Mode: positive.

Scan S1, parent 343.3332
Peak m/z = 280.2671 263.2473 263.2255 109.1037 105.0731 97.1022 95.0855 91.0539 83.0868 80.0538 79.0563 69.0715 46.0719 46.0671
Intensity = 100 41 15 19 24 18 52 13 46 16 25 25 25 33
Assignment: Best ion formula, uncertain: C20H43N2O2+. Another ion of the same compound would help confirm this. Much of the strong signal is not assigned to this ion. Eluted at 7.4 min.

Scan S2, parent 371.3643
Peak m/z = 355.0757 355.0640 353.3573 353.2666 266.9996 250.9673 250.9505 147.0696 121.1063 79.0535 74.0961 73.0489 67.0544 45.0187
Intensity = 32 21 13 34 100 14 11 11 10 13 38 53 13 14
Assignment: Reads as siloxane background ion. (p = 0.95). Eluted at 7.4 min.

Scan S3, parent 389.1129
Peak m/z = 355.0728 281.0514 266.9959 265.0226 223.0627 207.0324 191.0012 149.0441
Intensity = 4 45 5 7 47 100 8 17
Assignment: Reads as siloxane background ion. (p = 0.95). Eluted at 7.4 min.

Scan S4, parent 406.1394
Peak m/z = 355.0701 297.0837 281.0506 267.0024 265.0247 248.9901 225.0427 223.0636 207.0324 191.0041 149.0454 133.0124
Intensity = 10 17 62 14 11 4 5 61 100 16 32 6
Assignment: Reads as siloxane background ion. (p = 0.95). Eluted at 7.4 min.

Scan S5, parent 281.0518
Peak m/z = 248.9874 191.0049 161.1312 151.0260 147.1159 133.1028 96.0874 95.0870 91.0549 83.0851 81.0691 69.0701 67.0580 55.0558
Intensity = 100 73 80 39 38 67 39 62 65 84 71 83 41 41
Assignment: Small ions: 95.0870 C7H11+, 91.0549 C7H7+, 69.0701 C5H9+, 55.0558 C4H7+. Eluted at 7.4 min.

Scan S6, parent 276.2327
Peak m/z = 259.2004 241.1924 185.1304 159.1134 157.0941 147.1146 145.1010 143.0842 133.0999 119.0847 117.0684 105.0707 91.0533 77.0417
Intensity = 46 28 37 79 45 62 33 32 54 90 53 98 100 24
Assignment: Best ion formula, uncertain: C18H30NO+. (p = 0.78). Eluted at 7.4 min.
Annotated peaks: 145.1010 C11H13+; 143.0842 C11H11+; 133.0999 C10H13+; 119.0847 C9H11+; 117.0684 C9H9+; 105.0707 C8H9+; 91.0533 C7H7+

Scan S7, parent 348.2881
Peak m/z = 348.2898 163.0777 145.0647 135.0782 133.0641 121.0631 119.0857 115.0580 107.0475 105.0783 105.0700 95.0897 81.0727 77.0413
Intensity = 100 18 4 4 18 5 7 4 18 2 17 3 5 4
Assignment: Composition C20H39NNaO2+; not identified further. Another ion of the same compound would help confirm this. Eluted at 7.4 min.

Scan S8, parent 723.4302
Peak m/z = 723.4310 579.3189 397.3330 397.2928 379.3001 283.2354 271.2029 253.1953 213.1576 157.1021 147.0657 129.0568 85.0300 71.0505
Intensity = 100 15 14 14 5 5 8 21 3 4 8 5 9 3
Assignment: Best ion formula, uncertain: C39H63O12+. (p = 0.61). Eluted at 7.4 min.
Annotated peaks: 723.4310 precursor; 579.3189 C31H47O10+; 397.3330 C24H45O4+; 379.3001 C27H39O+; 253.1953 C19H25+; 157.1021 C12H13+; 147.0657 C6H11O4+; 85.0300 C4H5O2+; 71.0505 C4H7O+
Candidates for C39H62O12 [M+H]+, with the chance of each: 0.16 CC1CCC2(OC1)OC1CC3C4CC=C5CC(OC6OC(C)C(O)C(O)C6O)C(OC6OC(C)C(O)C(O)C6O)CC5(C)C4CCC3(C)C1C2C; 0.08 CC1CCC2(OC1)OC1CC3C4CC(OC5OC(C)C(O)C(OC6OC(C)C(O)C(O)C6O)C5O)C5CC(=O)CCC5(C)C4CCC3(C)C1C2C; 0.76 other

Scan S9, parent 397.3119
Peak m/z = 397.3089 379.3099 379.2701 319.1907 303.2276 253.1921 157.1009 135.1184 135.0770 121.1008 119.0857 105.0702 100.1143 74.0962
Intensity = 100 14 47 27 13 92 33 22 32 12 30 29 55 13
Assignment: Best ion formula, uncertain: C27H41O2+. This scan alone may not settle the call. Much of the strong signal is not assigned to this ion. Eluted at 7.4 min.

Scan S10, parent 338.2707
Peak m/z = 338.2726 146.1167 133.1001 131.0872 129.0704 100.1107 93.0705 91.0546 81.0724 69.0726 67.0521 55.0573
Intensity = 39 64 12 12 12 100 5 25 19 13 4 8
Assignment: Ion C20H36NO3+, likely [M+H]+ of C20H35NO3; structure open. (p = 0.83). Eluted at 7.4 min.
Annotated peaks: 338.2726 precursor; 146.1167 C7H16NO2+; 133.1001 C10H13+; 131.0872 C10H11+; 129.0704 C10H9+; 100.1107 C6H14N+; 93.0705 C7H9+; 91.0546 C7H7+

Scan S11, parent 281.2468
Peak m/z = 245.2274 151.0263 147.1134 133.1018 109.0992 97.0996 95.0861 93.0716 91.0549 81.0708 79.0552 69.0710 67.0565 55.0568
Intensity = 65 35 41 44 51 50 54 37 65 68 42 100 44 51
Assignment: Composition C18H33O2+; not identified further. Class: Fatty Acyls. (p = 1.00). Eluted at 7.4 min.
Annotated peaks: 245.2274 C18H29+ (loss of 2 H2O); 133.1018 C10H13+; 97.0996 C7H13+; 95.0861 C7H11+; 93.0716 C7H9+; 91.0549 C7H7+; 81.0708 C6H9+; 79.0552 C6H7+; 69.0710 C5H9+

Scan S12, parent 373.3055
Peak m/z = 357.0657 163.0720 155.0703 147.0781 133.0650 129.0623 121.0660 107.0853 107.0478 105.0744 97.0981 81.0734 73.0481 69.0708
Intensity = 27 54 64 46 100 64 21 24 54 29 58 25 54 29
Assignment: Small ions: 69.0708 C5H9+. Eluted at 7.4 min.

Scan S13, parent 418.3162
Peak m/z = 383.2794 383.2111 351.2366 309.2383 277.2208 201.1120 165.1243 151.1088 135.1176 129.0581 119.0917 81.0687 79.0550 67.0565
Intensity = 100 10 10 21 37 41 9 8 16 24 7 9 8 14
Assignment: Best ion formula, uncertain: C22H44NO6+. (p = 0.78). Eluted at 7.4 min.
Annotated peaks: 383.2794 C22H39O5+ (loss of H2O + NH3); 201.1120 C10H17O4+; 135.1176 C10H15+; 81.0687 C6H9+; 79.0550 C6H7+

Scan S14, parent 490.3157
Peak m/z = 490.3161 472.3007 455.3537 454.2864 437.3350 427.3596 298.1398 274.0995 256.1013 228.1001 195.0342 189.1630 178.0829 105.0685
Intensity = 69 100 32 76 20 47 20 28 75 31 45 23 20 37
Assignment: Best ion formula, uncertain: C28H44NO6+. Eluted at 7.5 min.

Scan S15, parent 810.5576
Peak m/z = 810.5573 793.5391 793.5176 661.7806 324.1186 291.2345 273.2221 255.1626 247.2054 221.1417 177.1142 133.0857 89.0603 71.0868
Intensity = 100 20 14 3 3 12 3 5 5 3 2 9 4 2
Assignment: Best ion formula, uncertain: C41H80NO14+. This scan alone may not settle the call. (p = 0.78). Eluted at 7.5 min.
Annotated peaks: 810.5573 precursor; 793.5391 C41H77O14+ (loss of NH3); 291.2345 C19H31O2+; 273.2221 C19H29O+; 247.2054 C17H27O+; 133.0857 C6H13O3+; 89.0603 C4H9O2+; 71.0868 C5H11+

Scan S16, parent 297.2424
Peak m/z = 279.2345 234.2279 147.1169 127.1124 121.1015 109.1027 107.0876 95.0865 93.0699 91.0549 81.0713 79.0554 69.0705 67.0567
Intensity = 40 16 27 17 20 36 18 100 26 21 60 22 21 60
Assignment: Composition C18H33O3+; not identified further. This scan alone may not settle the call. (p = 0.98). Eluted at 7.5 min.
Annotated peaks: 279.2345 C18H31O2+ (loss of H2O); 147.1169 C11H15+; 127.1124 C8H15O+; 121.1015 C9H13+; 109.1027 C8H13+; 95.0865 C7H11+; 93.0699 C7H9+; 91.0549 C7H7+; 81.0713 C6H9+; 79.0554 C6H7+; 69.0705 C5H9+

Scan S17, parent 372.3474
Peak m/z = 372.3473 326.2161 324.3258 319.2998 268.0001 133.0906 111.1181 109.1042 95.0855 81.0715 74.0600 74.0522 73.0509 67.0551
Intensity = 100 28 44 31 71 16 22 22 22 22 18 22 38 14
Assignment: Composition C22H46NO3+; not identified further. This scan alone may not settle the call. (p = 0.96). Eluted at 7.5 min.
Annotated peaks: 372.3473 precursor; 324.3258 C21H42NO+ (loss of CH4O2); 319.2998 C22H39O+ (loss of 2 H2O + NH3); 111.1181 C8H15+; 95.0855 C7H11+; 81.0715 C6H9+; 67.0551 C5H7+

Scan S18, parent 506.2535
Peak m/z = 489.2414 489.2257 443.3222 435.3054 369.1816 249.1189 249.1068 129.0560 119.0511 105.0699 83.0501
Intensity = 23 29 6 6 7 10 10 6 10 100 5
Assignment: Ion C30H36NO6+, likely [M+NH4]+ of C30H32O6; structure open. (p = 0.83). Eluted at 7.5 min.
Annotated peaks: 489.2257 C30H33O6+ (loss of NH3); 369.1816 C26H25O2+; 129.0560 C6H9O3+; 105.0699 C8H9+; 83.0501 C5H7O+
Candidates for C30H32O6 [M+NH4]+, with the chance of each: 0.10 Cc1ccc(C2OCC(C3OC(c4ccc(C)cc4)OC4COC(c5ccc(C)cc5)OC43)O2)cc1; 0.90 other

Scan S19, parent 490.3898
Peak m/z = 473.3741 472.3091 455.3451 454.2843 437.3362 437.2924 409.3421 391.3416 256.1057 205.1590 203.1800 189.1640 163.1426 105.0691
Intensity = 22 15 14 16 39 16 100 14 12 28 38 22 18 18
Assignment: Ion C30H52NO4+, likely [M+NH4]+ of C30H48O4; structure open. Much of the strong signal is not assigned to this ion. Eluted at 7.5 min.

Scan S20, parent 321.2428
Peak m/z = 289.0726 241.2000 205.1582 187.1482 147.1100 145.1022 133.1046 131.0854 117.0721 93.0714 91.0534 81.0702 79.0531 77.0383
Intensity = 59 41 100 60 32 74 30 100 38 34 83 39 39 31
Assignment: Ion C20H33O3+, likely [M+H]+ of C20H32O3; structure open. (p = 0.80). Eluted at 7.5 min.
Annotated peaks: 205.1582 C14H21O+; 187.1482 C14H19+; 145.1022 C11H13+; 131.0854 C10H11+; 93.0714 C7H9+; 91.0534 C7H7+; 81.0702 C6H9+; 79.0531 C6H7+; 77.0383 C6H5+

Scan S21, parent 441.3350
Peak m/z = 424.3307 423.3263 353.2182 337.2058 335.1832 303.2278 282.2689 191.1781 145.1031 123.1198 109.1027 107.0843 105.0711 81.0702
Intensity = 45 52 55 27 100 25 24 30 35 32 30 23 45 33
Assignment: Best ion formula, uncertain: C29H45O3+. Eluted at 7.5 min.

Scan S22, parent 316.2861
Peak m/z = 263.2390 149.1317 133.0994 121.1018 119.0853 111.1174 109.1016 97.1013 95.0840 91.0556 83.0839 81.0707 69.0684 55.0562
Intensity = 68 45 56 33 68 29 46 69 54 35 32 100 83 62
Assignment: Best ion formula, uncertain: C18H38NO3+. This scan alone may not settle the call. (p = 0.70). Eluted at 7.5 min.
Annotated peaks: 263.2390 C18H31O+ (loss of 2 H2O + NH3); 149.1317 C11H17+; 121.1018 C9H13+; 119.0853 C9H11+; 111.1174 C8H15+; 109.1016 C8H13+; 97.1013 C7H13+; 95.0840 C7H11+; 91.0556 C7H7+; 83.0839 C6H11+; 81.0707 C6H9+; 69.0684 C5H9+

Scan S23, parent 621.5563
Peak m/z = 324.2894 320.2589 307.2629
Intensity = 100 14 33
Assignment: Best ion formula, uncertain: C38H73N2O4+. (p = 0.61). Eluted at 7.5 min.
Annotated peaks: 324.2894 C20H38NO2+; 320.2589 C20H34NO2+; 307.2629 C20H35O2+

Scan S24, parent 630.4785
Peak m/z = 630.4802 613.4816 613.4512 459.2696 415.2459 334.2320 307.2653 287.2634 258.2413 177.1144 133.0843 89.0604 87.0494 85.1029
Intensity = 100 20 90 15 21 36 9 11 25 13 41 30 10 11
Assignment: Composition C31H68NO11+; not identified further. This scan alone may not settle the call. (p = 0.95). Eluted at 7.5 min.
Annotated peaks: 630.4802 precursor; 613.4512 C31H65O11+ (loss of NH3); 307.2653 C20H35O2+; 258.2413 C15H32NO2+; 89.0604 C4H9O2+; 85.1029 C6H13+

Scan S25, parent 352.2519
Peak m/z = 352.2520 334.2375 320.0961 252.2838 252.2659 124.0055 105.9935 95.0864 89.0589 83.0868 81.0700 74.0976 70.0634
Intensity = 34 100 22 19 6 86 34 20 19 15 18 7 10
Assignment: Ion C17H38NO4S+, likely [M+H]+ of C17H37NO4S; structure open. Eluted at 7.5 min.

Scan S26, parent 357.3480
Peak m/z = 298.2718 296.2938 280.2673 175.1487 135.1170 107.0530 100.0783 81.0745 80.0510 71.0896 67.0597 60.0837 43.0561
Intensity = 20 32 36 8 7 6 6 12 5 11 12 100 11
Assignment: Best ion formula, uncertain: C21H45N2O2+. This scan alone may not settle the call. Much of the strong signal is not assigned to this ion. Eluted at 7.5 min.

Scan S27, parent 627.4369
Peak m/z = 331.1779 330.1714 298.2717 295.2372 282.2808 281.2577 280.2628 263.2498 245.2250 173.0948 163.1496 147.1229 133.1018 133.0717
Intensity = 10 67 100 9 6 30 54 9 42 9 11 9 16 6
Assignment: Small ions: 163.1496 C12H19+, 147.1229 C5H15N4O+, 133.1018 C10H13+. Eluted at 7.5 min.

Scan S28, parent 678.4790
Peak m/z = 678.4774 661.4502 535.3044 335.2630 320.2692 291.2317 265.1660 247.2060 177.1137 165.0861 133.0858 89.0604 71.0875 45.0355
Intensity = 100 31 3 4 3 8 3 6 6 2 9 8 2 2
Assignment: Ion C35H68NO11+, likely [M+NH4]+ of C35H64O11; structure open. This scan alone may not settle the call. (p = 0.74). Eluted at 7.5 min.
Annotated peaks: 678.4774 precursor; 661.4502 C35H65O11+ (loss of NH3); 291.2317 C19H31O2+; 265.1660 C12H25O6+; 247.2060 C17H27O+; 177.1137 C8H17O4+; 133.0858 C6H13O3+; 89.0604 C4H9O2+
Candidates for C35H64O11 [M+NH4]+, with the chance of each: 0.35 CCCCCCCCCc1ccc(OCCOCCOCCOCCOCCOCCOCCOCCOCCOCCO)cc1; 0.07 CC(C)CCCCCCc1ccc(OCCOCCOCCOCCOCCOCCOCCOCCOCCOCCO)cc1; 0.05 CCCCCCCCCc1ccccc1OCCOCCOCCOCCOCCOCCOCCOCCOCCOCCO; 0.53 other

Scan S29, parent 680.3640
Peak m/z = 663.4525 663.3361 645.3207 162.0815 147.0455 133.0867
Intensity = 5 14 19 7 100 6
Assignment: Best ion formula, uncertain: C35H54NO12+. (p = 0.59). Eluted at 7.5 min.
Annotated peaks: 663.3361 C35H51O12+ (loss of NH3); 645.3207 C35H49O11+ (loss of H2O + NH3); 147.0455 C9H7O2+; 133.0867 C6H13O3+

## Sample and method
Source given for the study: unidentified soil organisms
MS platform: TripleTOF 5600
Method: positive mode, TripleTOF 5600
Material: soil
Dataset: Nitrogen deposition soil samples
